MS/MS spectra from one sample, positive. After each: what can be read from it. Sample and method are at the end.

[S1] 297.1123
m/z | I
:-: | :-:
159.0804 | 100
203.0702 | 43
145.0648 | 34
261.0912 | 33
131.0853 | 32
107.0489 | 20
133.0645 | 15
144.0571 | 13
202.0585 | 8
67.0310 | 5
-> Ion C18H17O4+, likely [M+H]+ of C18H16O4; structure open. Elutes at 3.1 min.
Peaks: m/z 107.0489 C7H7O+ (loss of C11H10O3); m/z 131.0853 C10H11+ (loss of C8H6O4); m/z 133.0645 C9H9O+ (loss of C9H8O3); m/z 144.0571 C10H8O+•; m/z 145.0648 C10H9O+ (loss of C8H8O3); m/z 159.0804 C11H11O+ (loss of C7H6O3); m/z 203.0702 C12H11O3+ (loss of C6H6O); m/z 261.0912 C18H13O2+ (loss of 2 H2O)
Chance of each structure for C18H16O4 [M+H]+: O=C1OCC(Cc2ccc(O)cc2)=C1Cc1ccc(O)cc1 (in silico), p=0.11; something else, p=0.89

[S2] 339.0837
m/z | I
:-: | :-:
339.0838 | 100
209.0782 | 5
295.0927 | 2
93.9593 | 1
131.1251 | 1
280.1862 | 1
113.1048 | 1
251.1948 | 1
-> Tentative composition C17H16NaO6+. This scan alone may not settle the call. Elutes at 3.2 min.

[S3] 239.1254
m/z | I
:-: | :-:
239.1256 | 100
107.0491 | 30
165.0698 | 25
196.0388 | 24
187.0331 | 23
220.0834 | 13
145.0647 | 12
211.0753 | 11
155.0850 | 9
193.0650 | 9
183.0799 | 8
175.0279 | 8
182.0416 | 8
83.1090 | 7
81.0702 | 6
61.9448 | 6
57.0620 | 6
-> Tentative composition C11H20NaO4+. This scan alone may not settle the call. Elutes at 3.2 min.

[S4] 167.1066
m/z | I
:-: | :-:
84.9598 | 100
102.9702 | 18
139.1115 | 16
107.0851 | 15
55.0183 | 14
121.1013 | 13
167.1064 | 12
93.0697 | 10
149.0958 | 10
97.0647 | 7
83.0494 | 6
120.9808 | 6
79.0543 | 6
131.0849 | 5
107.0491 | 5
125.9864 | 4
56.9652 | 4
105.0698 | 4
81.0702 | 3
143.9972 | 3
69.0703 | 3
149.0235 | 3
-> The ion is C10H15O2+. Some main peaks are unassigned, so the spectrum may be mixed. Elutes at 3.0 min.

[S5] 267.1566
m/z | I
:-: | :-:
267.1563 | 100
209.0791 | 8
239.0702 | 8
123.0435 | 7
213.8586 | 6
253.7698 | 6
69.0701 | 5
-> The ion is C13H24NaO4+. Another ion of the same compound would help confirm this. Elutes at 2.9 min.

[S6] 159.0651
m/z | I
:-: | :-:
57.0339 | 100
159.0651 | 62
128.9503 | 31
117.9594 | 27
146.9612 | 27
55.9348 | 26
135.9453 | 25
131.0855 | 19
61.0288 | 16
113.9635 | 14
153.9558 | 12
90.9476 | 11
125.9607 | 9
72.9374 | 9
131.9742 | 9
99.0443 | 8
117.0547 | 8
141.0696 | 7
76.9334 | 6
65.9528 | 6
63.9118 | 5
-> Tentative composition C7H11O4+. Possibly formed in the source. Elutes at 2.9 min.

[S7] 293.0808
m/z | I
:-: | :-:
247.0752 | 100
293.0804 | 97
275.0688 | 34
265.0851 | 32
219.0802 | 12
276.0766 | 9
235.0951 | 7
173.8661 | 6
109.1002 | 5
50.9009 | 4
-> Ion C18H13O4+, likely [M+H]+ of C18H12O4; structure open. Elutes at 3.1 min.
Peaks: m/z 219.0802 C16H11O+ (loss of C2H2O3); m/z 247.0752 C17H11O2+ (loss of CH2O2); m/z 265.0851 C17H13O3+ (loss of CO); m/z 293.0804 C18H13O4+ (precursor)
Chance of each structure for C18H12O4 [M+H]+: Polyporic acid, O=C1C(O)=C(c2ccccc2)C(=O)C(O)=C1c1ccccc1, p=0.46; Tanshinol A, Cc1coc2c1C(=O)C(=O)c1c-2ccc2c(CO)cccc12, p=0.16; 2,3-dihydroxy-2,3-dihydrochrysene-1,4-dione, O=C1c2ccc3c(ccc4ccccc43)c2C(=O)C(O)C1O, p=0.05; something else, p=0.33

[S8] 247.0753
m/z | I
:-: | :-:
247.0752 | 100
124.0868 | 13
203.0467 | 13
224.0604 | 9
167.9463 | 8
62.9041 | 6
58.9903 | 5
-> The ion is C17H11O2+. Another ion of the same compound would help confirm this. Elutes at 3.2 min.

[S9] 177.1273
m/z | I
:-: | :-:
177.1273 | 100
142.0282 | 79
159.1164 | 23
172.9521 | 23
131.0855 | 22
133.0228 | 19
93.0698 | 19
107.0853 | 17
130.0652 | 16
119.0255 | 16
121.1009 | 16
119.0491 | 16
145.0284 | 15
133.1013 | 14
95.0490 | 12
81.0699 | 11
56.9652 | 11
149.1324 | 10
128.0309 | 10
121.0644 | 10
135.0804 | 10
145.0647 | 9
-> The ion is C12H17O+. Elutes at 3.1 min.

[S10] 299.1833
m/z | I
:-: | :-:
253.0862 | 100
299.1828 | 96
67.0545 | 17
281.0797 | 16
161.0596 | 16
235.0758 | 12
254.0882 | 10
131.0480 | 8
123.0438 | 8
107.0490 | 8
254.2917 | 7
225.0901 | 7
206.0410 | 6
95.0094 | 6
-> Low-mass fragments fit 123.0438 C7H7O2+, 107.0490 C7H7O+, 67.0545 C5H7+. Elutes at 3.2 min.

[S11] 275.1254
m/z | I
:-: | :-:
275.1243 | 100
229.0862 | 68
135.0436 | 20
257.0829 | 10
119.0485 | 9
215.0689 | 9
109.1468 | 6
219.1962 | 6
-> Tentative composition C14H20NaO4+. Another ion of the same compound would help confirm this. Elutes at 3.0 min.

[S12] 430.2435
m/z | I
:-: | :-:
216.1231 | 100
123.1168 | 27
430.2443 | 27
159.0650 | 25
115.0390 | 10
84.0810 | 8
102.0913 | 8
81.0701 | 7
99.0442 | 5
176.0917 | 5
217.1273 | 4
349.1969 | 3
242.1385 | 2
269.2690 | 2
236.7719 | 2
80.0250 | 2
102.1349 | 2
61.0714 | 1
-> Likely COC(=O)CCC(=O)OCCN1C(C)(C)CC(OC(=O)CCC(=O)OC)CC1(C)C (C21H35NO8, [M+H]+). Likely class: Carboxylic acids and derivatives. Elutes at 3.1 min.
Peaks: m/z 81.0701 C6H9+; m/z 84.0810 C5H10N+ tetrahydropyridinium (piperidine type); m/z 99.0442 C5H7O2+; m/z 102.0913 C5H12NO+; m/z 115.0390 C5H7O3+; m/z 123.1168 C9H15+; m/z 159.0650 C7H11O4+; m/z 176.0917 C7H14NO4+; m/z 216.1231 C10H18NO4+; m/z 430.2443 C21H36NO8+ (precursor)
Chance of each structure for C21H35NO8 [M+H]+: COC(=O)CCC(=O)OCCN1C(C)(C)CC(OC(=O)CCC(=O)OC)CC1(C)C, p=0.78; something else, p=0.22

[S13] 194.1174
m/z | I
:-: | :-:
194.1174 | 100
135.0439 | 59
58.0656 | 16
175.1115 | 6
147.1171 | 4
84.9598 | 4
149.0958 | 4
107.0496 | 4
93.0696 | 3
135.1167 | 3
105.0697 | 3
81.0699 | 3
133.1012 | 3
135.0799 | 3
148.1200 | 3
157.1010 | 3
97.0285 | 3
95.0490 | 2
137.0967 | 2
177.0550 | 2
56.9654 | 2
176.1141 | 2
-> Tentatively (4-carboxyphenyl)methyl-trimethylazanium, C[N+](C)(C)Cc1ccc(C(=O)O)cc1 (C11H16NO2, [M]+). Elutes at 3.1 min.
Peaks: m/z 58.0656 C3H8N+ (loss of C8H8O2); m/z 81.0699 C6H9+ (loss of C5H7NO2); m/z 93.0696 C7H9+ (loss of C4H7NO2); m/z 97.0285 C5H5O2+ (loss of C6H11N); m/z 105.0697 C8H9+ (loss of C3H7NO2); m/z 107.0496 C7H7O+ (loss of C4H9NO); m/z 133.1012 C10H13+ (loss of CH3NO2); m/z 135.0439 C8H7O2+ (loss of C3H9N); m/z 135.0799 C9H11O+ (loss of C2H5NO); m/z 135.1167 C10H15+ (loss of CHNO2); m/z 149.0958 C10H13O+ (loss of CH3NO); m/z 194.1174 C11H16NO2+ (precursor)
Chance of each structure for C11H16NO2 [M]+: (4-carboxyphenyl)methyl-trimethylazanium, C[N+](C)(C)Cc1ccc(C(=O)O)cc1, p=0.51; (3-carboxyphenyl)methyl-trimethylazanium, C[N+](C)(C)Cc1cccc(C(=O)O)c1, p=0.06; something else, p=0.43

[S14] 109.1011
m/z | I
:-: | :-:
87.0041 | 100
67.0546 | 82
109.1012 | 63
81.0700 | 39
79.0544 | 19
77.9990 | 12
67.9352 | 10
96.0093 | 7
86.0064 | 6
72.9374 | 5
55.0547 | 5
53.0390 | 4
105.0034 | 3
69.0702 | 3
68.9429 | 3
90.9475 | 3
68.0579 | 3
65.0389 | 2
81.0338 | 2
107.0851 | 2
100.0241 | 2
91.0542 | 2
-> The ion is C8H13+. Elutes at 3.1 min.
Peaks: m/z 53.0390 C4H5+ (loss of C4H8); m/z 55.0547 C4H7+ (loss of C4H6); m/z 67.0546 C5H7+ (loss of C3H6); m/z 79.0544 C6H7+ (loss of C2H6); m/z 81.0700 C6H9+ (loss of C2H4); m/z 109.1012 C8H13+ (precursor)

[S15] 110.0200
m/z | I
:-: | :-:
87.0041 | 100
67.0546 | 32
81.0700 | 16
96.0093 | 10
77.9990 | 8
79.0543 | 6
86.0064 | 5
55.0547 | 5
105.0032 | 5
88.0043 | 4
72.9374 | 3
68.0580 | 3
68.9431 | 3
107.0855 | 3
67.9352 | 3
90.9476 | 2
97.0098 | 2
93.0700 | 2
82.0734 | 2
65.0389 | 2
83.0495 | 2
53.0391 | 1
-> Unassigned. Elutes at 3.0 min.

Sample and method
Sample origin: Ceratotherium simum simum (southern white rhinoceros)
Mass spectrometer: Q Exactive
Extract: methanol-water (1:1)
Method: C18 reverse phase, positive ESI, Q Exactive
Sex: female
Material: feces
Setting: zoo
Health: healthy
Latitude and longitude as deposited: 32.88 N, 117.23 W
Dataset: SD Zoo - Rhino fecal samples 2019
